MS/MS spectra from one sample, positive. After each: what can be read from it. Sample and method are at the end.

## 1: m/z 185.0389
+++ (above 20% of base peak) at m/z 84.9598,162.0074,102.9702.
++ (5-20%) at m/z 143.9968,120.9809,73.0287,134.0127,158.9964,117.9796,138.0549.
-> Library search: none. No formula scored well. By mass alone: 138.0549 C7H8NO2+, 73.0287 C3H5O2+. Eluted at 19 s.

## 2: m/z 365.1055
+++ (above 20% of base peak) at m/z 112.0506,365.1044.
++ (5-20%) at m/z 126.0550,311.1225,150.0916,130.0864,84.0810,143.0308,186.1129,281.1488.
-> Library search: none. No formula scored well. By mass alone: 150.0916 C9H12NO+, 130.0864 C6H12NO2+, 126.0550 C6H8NO2+, 112.0506 C4H6N3O+, 84.0810 C5H10N+. Eluted at 20 s.

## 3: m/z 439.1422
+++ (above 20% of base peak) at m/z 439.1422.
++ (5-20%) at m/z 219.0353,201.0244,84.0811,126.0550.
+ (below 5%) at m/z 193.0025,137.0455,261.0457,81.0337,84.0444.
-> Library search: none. No formula scored well. By mass alone: 126.0550 C6H8NO2+, 84.0811 C5H10N+, 84.0444 C4H6NO+, 81.0337 C5H5O+. Commonly read as 84.0811 (lysine or pipecolate immonium), though other structures fit. Eluted at 20 s.

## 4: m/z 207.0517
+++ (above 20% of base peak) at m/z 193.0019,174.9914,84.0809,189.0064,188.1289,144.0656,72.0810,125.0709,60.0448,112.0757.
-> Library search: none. No formula scored well. By mass alone: 144.0656 C6H10NO3+, 125.0709 C6H9N2O+, 112.0757 C6H10NO+, 84.0809 C5H10N+, 72.0810 C4H10N+, 60.0448 C2H6NO+. Commonly read as 84.0809 (lysine or pipecolate immonium), though other structures fit. Eluted at 20 s.

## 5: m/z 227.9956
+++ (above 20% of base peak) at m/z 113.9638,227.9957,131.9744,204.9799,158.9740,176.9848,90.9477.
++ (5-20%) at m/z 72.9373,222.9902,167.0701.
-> Likely inorganic or metal-containing ion. Eluted at 27 s.

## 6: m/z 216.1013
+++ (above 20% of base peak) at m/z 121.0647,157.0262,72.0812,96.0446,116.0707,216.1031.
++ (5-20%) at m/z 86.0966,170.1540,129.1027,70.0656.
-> Ion C13H14NO2+, likely [M+H]+ of C13H13NO2; structure open. This scan alone may not settle the call. Eluted at 45 s.
Fragment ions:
- 216.1031: C13H14NO2+ precursor
- 121.0647: C8H9O+ (loss of C5H5NO)
- 116.0707: C5H10NO2+
- 96.0446: C5H6NO+
- 70.0656: C4H8N+

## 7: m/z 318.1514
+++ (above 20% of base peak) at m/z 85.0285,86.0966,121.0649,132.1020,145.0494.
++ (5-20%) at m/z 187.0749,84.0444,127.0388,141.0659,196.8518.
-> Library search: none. Tentative formulas, best first: C18H21FNO3+ 0.10. By mass alone: 132.1020 C6H14NO2+, 121.0649 C8H9O+, 86.0966 C5H12N+, 85.0285 C4H5O2+, 84.0444 C4H6NO+. Commonly read as 86.0966 (leucine or isoleucine immonium), though other structures fit. Eluted at 55 s.

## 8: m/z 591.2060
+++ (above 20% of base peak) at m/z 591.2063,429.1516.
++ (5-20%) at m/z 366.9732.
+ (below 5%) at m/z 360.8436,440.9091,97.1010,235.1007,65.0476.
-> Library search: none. Tentative formulas, best first: C33H37O6P2+ 0.14. By mass alone: 97.1010 C7H13+. Eluted at 139 s.

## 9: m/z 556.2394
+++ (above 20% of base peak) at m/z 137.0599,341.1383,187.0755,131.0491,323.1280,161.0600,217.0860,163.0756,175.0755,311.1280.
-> Tentatively COc1cc(C(OC2OC(CO)C(O)C(O)C2O)C(CO)Oc2ccc(C=CCO)cc2OC)ccc1O or a related isomer (C26H34O12, [M+NH4]+). Eluted at 152 s.
Fragment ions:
- 217.0860: C13H13O3+
- 187.0755: C12H11O2+
- 175.0755: C11H11O2+
- 163.0756: C10H11O2+
- 161.0600: C10H9O2+
- 137.0599: C8H9O2+
- 131.0491: C9H7O+

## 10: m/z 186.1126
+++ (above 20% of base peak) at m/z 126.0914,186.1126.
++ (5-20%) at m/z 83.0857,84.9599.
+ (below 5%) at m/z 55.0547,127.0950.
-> Best ion formula, uncertain: C9H16NO3+. This ion alone may not settle the call. Eluted at 153 s.
Fragment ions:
- 186.1126: C9H16NO3+ precursor
- 126.0914: C7H12NO+ (loss of C2H4O2)
- 83.0857: C6H11+

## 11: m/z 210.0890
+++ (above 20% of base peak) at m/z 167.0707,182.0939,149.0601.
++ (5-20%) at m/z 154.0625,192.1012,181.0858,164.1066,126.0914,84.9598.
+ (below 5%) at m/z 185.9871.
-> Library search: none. Tentative formulas, best first: C7H17NO4P+ 0.58. Under C7H17NO4P+: peaks explained: 182.0939 C6H17NO3P+, 154.0625 C4H13NO3P+, 126.0914 C7H12NO+. Mass differences fit CO to 182.0939. Eluted at 160 s.

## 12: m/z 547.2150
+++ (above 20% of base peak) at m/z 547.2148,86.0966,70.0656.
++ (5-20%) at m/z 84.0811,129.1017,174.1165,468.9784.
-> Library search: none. No formula scored well. By mass alone: 86.0966 C5H12N+, 84.0811 C5H10N+, 70.0656 C4H8N+. Commonly read as 86.0966 (leucine or isoleucine immonium), 84.0811 (lysine or pipecolate immonium), 70.0656 (proline immonium), though other structures fit. Eluted at 173 s.

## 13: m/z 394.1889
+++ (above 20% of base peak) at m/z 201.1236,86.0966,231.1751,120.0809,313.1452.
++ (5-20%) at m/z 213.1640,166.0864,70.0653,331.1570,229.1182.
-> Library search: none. No formula scored well. By mass alone: 120.0809 C8H10N+, 86.0966 C5H12N+, 70.0653 C4H8N+. Commonly read as 120.0809 (phenylalanine immonium), 86.0966 (leucine or isoleucine immonium), though other structures fit. Eluted at 176 s.

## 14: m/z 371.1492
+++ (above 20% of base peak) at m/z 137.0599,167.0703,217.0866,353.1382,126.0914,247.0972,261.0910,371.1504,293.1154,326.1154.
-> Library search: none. No formula scored well. Mass differences fit H2O to 353.1382. By mass alone: 126.0914 C7H12NO+. Eluted at 176 s.

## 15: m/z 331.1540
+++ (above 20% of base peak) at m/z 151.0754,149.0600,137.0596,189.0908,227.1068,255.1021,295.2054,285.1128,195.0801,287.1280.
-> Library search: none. No formula scored well. Mass differences fit C2H6O to 285.1128. Eluted at 180 s.

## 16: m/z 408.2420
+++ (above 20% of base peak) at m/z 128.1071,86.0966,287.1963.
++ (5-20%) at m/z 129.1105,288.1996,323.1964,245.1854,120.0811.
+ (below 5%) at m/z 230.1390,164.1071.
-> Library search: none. No formula scored well. By mass alone: 128.1071 C7H14NO+, 120.0811 C8H10N+, 86.0966 C5H12N+. Commonly read as 86.0966 (leucine or isoleucine immonium), though other structures fit. Eluted at 183 s.

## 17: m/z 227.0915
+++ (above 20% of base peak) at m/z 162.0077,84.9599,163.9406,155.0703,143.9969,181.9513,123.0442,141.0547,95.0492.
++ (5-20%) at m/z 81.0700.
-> Best ion formula, uncertain: C11H15O5+. This spectrum alone may not be enough to confirm it. Much of the strong signal is not assigned to this ion. Eluted at 203 s.

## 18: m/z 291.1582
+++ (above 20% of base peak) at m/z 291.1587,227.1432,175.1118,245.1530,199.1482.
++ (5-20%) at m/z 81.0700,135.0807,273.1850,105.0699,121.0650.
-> Best ion formula, uncertain: C17H23O4+. Eluted at 208 s.
Fragment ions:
- 291.1587: C17H23O4+ precursor
- 245.1530: C16H21O2+ (loss of CH2O2)
- 227.1432: C16H19O+ (loss of CH2O2 + H2O)
- 199.1482: C15H19+ (loss of C2H4O4)
- 175.1118: C12H15O+
- 135.0807: C9H11O+
- 121.0650: C8H9O+
- 105.0699: C8H9+
- 81.0700: C6H9+

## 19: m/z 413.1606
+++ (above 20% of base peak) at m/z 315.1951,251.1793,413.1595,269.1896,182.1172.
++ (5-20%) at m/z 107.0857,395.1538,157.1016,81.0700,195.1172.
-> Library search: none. No formula scored well. By mass alone: 157.1016 C12H13+, 107.0857 C8H11+, 81.0700 C6H9+. Eluted at 213 s.

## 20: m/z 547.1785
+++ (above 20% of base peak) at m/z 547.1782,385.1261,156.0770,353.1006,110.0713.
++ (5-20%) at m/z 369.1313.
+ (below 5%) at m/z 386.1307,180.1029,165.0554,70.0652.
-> Best ion formula, uncertain: C25H32NaO12+. Eluted at 214 s.
Fragment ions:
- 547.1782: C25H32NaO12+ precursor
- 385.1261: C19H22NaO7+
- 369.1313: C19H22NaO6+
- 353.1006: C18H18NaO6+
- 165.0554: C9H9O3+

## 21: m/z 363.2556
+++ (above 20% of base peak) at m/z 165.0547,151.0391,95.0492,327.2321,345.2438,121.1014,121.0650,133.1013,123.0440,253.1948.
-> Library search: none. Tentative formulas, best first: C19H39O4S+ 0.15. By mass alone: 133.1013 C10H13+, 123.0440 C7H7O2+, 121.1014 C9H13+, 121.0650 C8H9O+, 95.0492 C6H7O+. Eluted at 215 s.

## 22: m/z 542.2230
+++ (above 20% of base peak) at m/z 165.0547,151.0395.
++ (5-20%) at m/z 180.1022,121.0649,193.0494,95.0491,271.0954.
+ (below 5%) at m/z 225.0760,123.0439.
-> Tentatively Ligstroside, CC=C1C(OC2OC(CO)C(O)C(O)C2O)OC=C(C(=O)OC)C1CC(=O)OCCc1ccc(O)cc1 or a related isomer (C25H32O12, [M+NH4]+). Likely class: Prenol lipids. Eluted at 215 s.
Ranked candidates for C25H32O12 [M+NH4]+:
- Ligstroside, CC=C1C(OC2OC(CO)C(O)C(O)C2O)OC=C(C(=O)OC)C1CC(=O)OCCc1ccc(O)cc1, p=24%
- CC=C1C(OC2OC(CO)C(O)C(O)C2O)OC=C(C(=O)OC)C1CC(=O)Oc1ccc(CCO)cc1, p=9%
- none of these, p=67%
Fragment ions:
- 271.0954: C16H15O4+
- 225.0760: C11H13O5+
- 193.0494: C10H9O4+
- 180.1022: C10H14NO2+
- 165.0547: C9H9O3+
- 151.0395: C8H7O3+
- 123.0439: C7H7O2+
- 121.0649: C8H9O+
- 95.0491: C6H7O+

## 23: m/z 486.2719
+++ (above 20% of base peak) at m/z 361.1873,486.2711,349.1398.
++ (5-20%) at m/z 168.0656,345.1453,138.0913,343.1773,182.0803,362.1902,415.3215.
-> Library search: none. No formula scored well. By mass alone: 168.0656 C8H10NO3+, 138.0913 C8H12NO+. Eluted at 217 s.

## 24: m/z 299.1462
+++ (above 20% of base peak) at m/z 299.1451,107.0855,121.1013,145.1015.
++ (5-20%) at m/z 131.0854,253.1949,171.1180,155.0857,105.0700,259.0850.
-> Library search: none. No formula scored well. By mass alone: 155.0857 C12H11+, 145.1015 C11H13+, 131.0854 C10H11+, 121.1013 C9H13+, 107.0855 C8H11+, 105.0700 C8H9+. Eluted at 223 s.

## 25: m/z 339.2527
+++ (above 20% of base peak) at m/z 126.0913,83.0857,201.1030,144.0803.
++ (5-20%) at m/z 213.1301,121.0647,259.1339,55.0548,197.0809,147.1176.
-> Best ion formula, uncertain: C20H35O4+. Much of the strong signal is not assigned to this ion. Eluted at 224 s.

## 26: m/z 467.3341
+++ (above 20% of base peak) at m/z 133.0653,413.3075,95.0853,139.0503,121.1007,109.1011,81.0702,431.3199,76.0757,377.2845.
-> Best ion formula, uncertain: C27H47O6+. Eluted at 248 s.
Fragment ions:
- 377.2845: C27H37O+ (loss of H10O5)
- 133.0653: C9H9O+
- 121.1007: C9H13+
- 109.1011: C8H13+
- 95.0853: C7H11+
- 81.0702: C6H9+

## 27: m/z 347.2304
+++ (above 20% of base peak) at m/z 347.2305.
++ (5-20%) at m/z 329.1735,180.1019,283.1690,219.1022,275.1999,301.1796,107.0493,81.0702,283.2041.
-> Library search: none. No formula scored well. By mass alone: 107.0493 C7H7O+, 81.0702 C6H9+. Eluted at 251 s.

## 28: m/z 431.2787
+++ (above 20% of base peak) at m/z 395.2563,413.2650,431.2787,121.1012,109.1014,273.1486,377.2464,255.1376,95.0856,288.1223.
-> Ion formula C26H39O5+; adduct and structure open. Eluted at 259 s.
Fragment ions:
- 431.2787: C26H39O5+ precursor
- 377.2464: C26H33O2+ (loss of 3 H2O)
- 273.1486: C17H21O3+
- 255.1376: C17H19O2+
- 121.1012: C9H13+
- 109.1014: C8H13+
- 95.0856: C7H11+

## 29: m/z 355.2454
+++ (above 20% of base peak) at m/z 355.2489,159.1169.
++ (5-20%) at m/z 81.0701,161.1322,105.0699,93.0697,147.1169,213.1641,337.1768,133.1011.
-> Best ion formula, uncertain: C20H35O5+. Eluted at 268 s.
Fragment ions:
- 355.2489: C20H35O5+ precursor
- 161.1322: C12H17+
- 159.1169: C12H15+
- 147.1169: C11H15+
- 133.1011: C10H13+
- 105.0699: C8H9+
- 93.0697: C7H9+
- 81.0701: C6H9+

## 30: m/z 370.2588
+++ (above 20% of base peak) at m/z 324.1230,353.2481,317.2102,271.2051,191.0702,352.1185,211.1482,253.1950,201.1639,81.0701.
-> Best ion formula, uncertain: C20H36NO5+. Eluted at 272 s.
Fragment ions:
- 317.2102: C20H29O3+ (loss of 2 H2O + NH3)
- 271.2051: C19H27O+ (loss of CH9NO4)
- 253.1950: C19H25+
- 201.1639: C15H21+
- 191.0702: C11H11O3+
- 81.0701: C6H9+

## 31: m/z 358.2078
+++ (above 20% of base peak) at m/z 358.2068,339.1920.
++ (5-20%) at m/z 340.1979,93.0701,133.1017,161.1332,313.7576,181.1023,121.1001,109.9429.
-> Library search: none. No formula scored well. Mass differences fit H2O to 340.1979. By mass alone: 133.1017 C10H13+, 93.0701 C7H9+. Eluted at 286 s.

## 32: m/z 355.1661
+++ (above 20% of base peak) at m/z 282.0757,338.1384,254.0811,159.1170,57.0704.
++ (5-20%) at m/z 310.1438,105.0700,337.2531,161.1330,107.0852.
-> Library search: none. Tentative formulas, best first: C20H23N2O4+ 0.70. Under C20H23N2O4+: assigned ions: 338.1384 C20H20NO4+, 310.1438 C19H20NO3+, 282.0757 C16H12NO4+, 254.0811 C15H12NO3+, 161.1330 C12H17+, 159.1170 C12H15+, 107.0852 C8H11+, 105.0700 C8H9+, 57.0704 C4H9+. Mass differences fit CH3NO to 310.1438. Eluted at 291 s.

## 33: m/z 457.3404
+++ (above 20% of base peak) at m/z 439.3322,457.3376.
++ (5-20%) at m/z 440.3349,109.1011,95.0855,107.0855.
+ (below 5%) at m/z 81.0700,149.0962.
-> Ion C28H45N2O3+, likely [M+H]+ of C28H44N2O3; structure open. Eluted at 305 s.
Fragment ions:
- 457.3376: C28H45N2O3+ precursor
- 439.3322: C28H43N2O2+ (loss of H2O)
- 109.1011: C8H13+
- 107.0855: C8H11+
- 95.0855: C7H11+

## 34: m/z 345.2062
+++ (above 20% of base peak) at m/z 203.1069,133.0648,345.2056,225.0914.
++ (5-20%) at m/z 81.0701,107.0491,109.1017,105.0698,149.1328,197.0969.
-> Ion C21H29O4+, likely [M+H]+ of C21H28O4; structure open. Eluted at 321 s.
Fragment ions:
- 345.2056: C21H29O4+ precursor
- 203.1069: C13H15O2+
- 197.0969: C14H13O+
- 149.1328: C11H17+
- 133.0648: C9H9O+
- 109.1017: C8H13+
- 107.0491: C7H7O+
- 105.0698: C8H9+
- 81.0701: C6H9+

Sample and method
Organism: Rattus norvegicus
MS platform: maXis
Material: feces
Method: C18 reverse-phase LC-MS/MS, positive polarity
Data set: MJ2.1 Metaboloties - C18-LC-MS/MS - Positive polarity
Keywords: MJ2.1 metabolites
